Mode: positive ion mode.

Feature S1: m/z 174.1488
[156.1382[96.6] (C9H18NO+ loss of H2O); 150.9753[1.9]; 132.0806[1.8]; 130.0322[34.6]; 118.0654[1.8]; 114.9525[6.0]; 99.0998[1.5]; 99.0807[2.1]; 98.0969[100.0] (C6H12N+ loss of C3H8O2); 92.0223[6.0]; 89.0487[1.3]; 88.0221[33.5]; 87.0443[1.5]; 81.0704[1.7]; 74.0973[1.4]; 68.0440[1.2]; 58.0659[9.2] (C3H8N+)]
Interpretation: The ion is C9H20NO2+. (p = 1.00). Observed at 363 s.
Ranked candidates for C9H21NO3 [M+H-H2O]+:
- 0.30 Triisopropanolamine, CC(O)CN(CC(C)O)CC(C)O
- 0.70 none of these

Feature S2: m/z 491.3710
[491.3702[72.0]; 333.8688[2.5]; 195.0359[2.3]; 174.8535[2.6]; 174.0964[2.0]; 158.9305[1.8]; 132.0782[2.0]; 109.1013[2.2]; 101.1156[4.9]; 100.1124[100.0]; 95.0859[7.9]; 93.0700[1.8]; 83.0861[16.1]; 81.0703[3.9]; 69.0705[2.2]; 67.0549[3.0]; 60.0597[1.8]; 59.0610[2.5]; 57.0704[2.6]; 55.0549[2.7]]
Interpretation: Tentative composition C28H52NaO5+. Another ion of the same compound would help confirm this. Some main peaks are unassigned, so the spectrum may be mixed. Observed at 364 s.

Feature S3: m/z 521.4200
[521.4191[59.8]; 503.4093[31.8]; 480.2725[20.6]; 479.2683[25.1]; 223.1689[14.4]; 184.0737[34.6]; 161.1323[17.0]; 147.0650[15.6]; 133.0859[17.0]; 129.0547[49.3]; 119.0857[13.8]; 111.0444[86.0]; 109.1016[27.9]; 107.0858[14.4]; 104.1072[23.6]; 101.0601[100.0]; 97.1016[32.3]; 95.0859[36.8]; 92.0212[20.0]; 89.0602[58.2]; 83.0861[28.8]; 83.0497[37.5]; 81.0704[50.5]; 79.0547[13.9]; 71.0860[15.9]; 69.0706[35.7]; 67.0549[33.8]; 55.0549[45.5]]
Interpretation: Fragments with one fitting formula: 133.0859 C6H13O3+, 129.0547 C6H9O3+, 119.0857 C9H11+, 111.0444 C6H7O2+, 109.1016 C8H13+, 107.0858 C8H11+, 104.1072 C5H14NO+, 101.0601 C5H9O2+, 97.1016 C7H13+, 95.0859 C7H11+, 89.0602 C4H9O2+, 83.0861 C6H11+, 83.0497 C5H7O+, 81.0704 C6H9+, 79.0547 C6H7+, 71.0860 C5H11+, 67.0549 C5H7+. Observed at 364 s.

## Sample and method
Species: Homo sapiens
Mass spectrometer: Q-Exactive MS
Study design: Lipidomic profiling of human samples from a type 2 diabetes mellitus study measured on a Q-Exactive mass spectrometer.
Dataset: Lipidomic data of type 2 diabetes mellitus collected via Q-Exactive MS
